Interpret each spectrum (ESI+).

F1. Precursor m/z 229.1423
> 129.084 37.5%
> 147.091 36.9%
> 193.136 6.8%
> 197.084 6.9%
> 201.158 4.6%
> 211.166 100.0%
Best ion formula, uncertain: C12H21O4+. This scan alone may not settle the call. Much of the strong signal is not assigned to this ion. Retention 10.6 min.

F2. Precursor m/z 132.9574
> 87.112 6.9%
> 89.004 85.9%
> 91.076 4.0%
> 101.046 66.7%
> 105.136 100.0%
Reads as inorganic or metal-containing ion. This scan alone may not settle the call. Retention 10.6 min.

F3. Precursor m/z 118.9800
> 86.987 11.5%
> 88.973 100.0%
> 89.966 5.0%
Reads as inorganic or metal-containing ion. This scan alone may not settle the call. Retention 10.6 min.

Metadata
Organism: Homo sapiens
Instrument: LTQ Orbitrap Velos (Thermo Scientific)
Material: maternal plasma
Dataset: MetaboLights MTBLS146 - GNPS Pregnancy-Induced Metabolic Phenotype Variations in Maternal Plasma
